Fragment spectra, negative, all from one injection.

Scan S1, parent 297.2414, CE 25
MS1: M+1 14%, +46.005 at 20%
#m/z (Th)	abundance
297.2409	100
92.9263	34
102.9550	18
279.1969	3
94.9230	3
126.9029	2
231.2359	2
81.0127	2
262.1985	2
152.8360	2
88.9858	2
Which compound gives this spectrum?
Tentative composition C18H33O3-. This ion alone may not settle the call. Observed at 20.2 min.

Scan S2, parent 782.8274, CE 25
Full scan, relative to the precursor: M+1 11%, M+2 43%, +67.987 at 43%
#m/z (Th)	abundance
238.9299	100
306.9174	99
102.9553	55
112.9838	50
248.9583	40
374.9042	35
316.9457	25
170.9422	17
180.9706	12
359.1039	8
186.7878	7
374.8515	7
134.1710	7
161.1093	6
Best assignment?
Reads as salt cluster ion (C11H11O22ClNa11-). Observed at 20.6 min.

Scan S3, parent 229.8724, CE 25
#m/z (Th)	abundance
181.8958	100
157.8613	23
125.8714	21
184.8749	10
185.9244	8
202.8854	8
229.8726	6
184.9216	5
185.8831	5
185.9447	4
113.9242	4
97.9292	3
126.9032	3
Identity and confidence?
Likely inorganic or metal-containing ion. The spectrum may be mixed. Observed at 17.1 min.

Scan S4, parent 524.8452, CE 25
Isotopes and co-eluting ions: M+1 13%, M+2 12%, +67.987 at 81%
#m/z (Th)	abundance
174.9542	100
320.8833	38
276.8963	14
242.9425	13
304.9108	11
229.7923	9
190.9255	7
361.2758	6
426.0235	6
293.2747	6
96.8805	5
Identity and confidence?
Likely inorganic or metal-containing ion. Observed at 21.0 min.

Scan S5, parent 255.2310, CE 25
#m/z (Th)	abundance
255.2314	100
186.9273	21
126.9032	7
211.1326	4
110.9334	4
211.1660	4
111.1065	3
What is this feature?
Tentative composition C16H31O2-. This scan alone may not settle the call. The spectrum may be mixed. Observed at 17.1 min.

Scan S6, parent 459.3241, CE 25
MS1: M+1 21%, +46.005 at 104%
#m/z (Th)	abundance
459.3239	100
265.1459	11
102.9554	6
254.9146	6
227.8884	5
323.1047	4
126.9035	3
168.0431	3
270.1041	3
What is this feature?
Tentative composition C32H43O2-. This ion alone may not settle the call. Observed at 17.0 min.

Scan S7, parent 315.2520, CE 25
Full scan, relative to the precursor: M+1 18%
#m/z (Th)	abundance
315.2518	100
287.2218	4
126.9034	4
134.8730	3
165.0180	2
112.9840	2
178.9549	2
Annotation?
Tentative composition C18H35O4-. This scan alone may not settle the call. Observed at 20.4 min.

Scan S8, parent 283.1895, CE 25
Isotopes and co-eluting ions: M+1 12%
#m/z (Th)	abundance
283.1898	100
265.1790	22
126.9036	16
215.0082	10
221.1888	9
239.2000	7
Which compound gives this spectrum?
Assigned ions: 265.1790 C16H25O3-, 239.2000 C15H27O2-, 221.1888 C15H25O-. Tentative composition C16H27O4-. Observed at 19.9 min.

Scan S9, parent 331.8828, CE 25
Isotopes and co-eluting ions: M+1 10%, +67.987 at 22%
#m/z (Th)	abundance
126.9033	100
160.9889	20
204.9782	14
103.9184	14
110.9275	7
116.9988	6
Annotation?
Likely inorganic or metal-containing ion. Observed at 19.4 min.

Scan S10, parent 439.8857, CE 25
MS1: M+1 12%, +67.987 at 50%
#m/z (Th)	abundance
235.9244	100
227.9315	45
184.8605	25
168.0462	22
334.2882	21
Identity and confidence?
Likely inorganic or metal-containing ion. Observed at 17.2 min.

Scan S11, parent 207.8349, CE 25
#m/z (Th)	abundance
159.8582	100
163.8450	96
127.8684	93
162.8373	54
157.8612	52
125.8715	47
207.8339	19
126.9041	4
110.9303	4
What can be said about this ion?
Likely inorganic or metal-containing ion. Observed at 19.8 min.

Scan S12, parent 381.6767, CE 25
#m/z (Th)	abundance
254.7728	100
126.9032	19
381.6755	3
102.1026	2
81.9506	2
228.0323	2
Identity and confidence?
Likely inorganic or metal-containing ion. Observed at 19.1 min.

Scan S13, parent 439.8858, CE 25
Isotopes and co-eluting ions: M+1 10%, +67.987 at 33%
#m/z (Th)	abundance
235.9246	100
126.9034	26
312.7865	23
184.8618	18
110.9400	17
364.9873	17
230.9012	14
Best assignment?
Likely inorganic or metal-containing ion. Observed at 18.1 min.

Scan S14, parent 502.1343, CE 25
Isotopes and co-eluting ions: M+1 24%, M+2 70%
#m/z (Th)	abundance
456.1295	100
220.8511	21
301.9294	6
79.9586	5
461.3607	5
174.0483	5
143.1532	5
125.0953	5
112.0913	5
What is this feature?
Neutral losses: CH2O2 to 456.1295. Observed at 18.0 min.

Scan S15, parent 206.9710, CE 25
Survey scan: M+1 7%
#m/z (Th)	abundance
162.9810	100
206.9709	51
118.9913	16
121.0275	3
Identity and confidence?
Likely inorganic or metal-containing ion. This scan alone may not settle the call. Observed at 21.1 min.

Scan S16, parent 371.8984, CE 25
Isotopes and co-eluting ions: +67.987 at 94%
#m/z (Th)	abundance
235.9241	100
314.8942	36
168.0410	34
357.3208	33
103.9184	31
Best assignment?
Likely inorganic or metal-containing ion. Observed at 17.0 min.

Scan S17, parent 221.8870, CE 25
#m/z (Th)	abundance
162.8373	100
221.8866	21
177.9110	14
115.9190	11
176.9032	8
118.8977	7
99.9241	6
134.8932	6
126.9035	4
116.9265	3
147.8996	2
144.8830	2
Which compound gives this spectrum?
Likely inorganic or metal-containing ion. The spectrum may be mixed. Observed at 19.2 min.

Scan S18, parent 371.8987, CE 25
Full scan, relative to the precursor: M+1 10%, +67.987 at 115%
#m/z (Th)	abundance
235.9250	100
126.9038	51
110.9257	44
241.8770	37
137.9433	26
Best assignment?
Likely inorganic or metal-containing ion. Observed at 17.6 min.

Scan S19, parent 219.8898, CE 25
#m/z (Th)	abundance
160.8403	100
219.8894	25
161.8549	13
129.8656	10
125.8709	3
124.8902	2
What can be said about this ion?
Likely inorganic or metal-containing ion. Observed at 19.5 min.

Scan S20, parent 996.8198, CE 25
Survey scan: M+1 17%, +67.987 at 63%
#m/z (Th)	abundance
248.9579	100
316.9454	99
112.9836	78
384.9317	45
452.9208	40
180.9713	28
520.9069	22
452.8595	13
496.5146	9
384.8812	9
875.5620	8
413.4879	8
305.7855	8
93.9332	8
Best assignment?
Reads as salt cluster ion (C15H11O26F6Na12-). Observed at 20.6 min.

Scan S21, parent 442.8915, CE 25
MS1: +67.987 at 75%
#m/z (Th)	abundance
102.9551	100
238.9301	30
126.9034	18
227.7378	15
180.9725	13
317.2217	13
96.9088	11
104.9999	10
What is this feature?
Likely inorganic or metal-containing ion. Observed at 17.6 min.

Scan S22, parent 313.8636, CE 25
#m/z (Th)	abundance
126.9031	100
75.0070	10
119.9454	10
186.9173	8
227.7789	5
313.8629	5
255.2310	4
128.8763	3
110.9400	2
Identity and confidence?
Likely inorganic or metal-containing ion. Observed at 17.9 min.

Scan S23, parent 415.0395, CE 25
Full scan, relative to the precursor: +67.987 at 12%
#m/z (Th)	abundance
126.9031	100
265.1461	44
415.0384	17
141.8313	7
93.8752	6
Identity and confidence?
Likely inorganic or metal-containing ion. Observed at 18.3 min.

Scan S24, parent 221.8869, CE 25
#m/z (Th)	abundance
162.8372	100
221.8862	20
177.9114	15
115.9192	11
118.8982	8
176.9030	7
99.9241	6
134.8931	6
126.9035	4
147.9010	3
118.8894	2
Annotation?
Likely inorganic or metal-containing ion. Observed at 19.7 min.

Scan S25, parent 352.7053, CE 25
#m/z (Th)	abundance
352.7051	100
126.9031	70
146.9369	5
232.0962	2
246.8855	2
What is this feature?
Likely inorganic or metal-containing ion. Observed at 19.8 min.

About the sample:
Sample origin: Mus musculus
Instrument: Thermo Q Exactive Plus Orbitrap
Preparation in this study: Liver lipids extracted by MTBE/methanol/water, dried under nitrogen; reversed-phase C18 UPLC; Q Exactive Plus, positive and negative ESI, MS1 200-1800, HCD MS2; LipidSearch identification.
Run details: method: negative mode, reversed phase C18; genotype: LBP overexpression knock-in (LBP KI/KI); time: 16 weeks; treatment: normal diet; material: liver
Project: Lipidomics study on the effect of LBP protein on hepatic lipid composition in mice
